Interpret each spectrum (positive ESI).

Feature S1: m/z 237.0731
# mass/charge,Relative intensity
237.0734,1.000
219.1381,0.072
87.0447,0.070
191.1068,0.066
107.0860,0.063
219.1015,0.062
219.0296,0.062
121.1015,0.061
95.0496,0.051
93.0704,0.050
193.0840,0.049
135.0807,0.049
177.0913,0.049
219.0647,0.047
Peaks explained: 107.0860 C8H11+, 95.0496 C6H7O+, 87.0447 C4H7O2+. C10H14NaO5+; most likely C10H14O5 as [M+Na]+. No structure assigned. (p = 0.82). Retention time: 1.5 min.

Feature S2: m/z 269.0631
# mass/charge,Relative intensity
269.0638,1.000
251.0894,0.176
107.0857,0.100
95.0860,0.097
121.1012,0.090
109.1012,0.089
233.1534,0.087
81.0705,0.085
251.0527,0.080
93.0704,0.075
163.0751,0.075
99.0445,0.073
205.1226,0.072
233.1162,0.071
Peaks explained: 107.0857 C8H11+, 95.0860 C7H11+, 81.0705 C6H9+. Tentative composition C10H14NaO7+. (p = 0.82). Retention time: 1.6 min.

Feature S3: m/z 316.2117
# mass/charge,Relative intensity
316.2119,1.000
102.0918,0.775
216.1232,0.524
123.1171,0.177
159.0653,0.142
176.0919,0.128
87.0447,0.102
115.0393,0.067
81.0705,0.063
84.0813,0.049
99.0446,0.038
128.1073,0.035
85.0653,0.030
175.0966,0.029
Assigned ions: 216.1232 C10H18NO4+, 102.0918 C5H12NO+. Tentatively COC(=O)CCC(=O)OCCN1C(C)(C)CC(O)CC1(C)C (C16H29NO5, [M+H]+). (p = 0.61). Retention time: 1.5 min.
Structure candidates for C16H29NO5 [M+H]+, most likely first: 61% COC(=O)CCC(=O)OCCN1C(C)(C)CC(O)CC1(C)C; 7% C=C(CC(=O)OC)OOCCN1C(C)(C)CC(O)CC1(C)C; 5% COC(=O)CCC(=O)OCCN1C(C)(C)CCC(O)C1(C)C; 27% not listed

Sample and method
Study organism: Lingulodinium
Acquired on: Q Exactive
Material: sea spray aerosol (PPL extracted)
Setting: coastal pier, red tide bloom
Method: positive mode
Project: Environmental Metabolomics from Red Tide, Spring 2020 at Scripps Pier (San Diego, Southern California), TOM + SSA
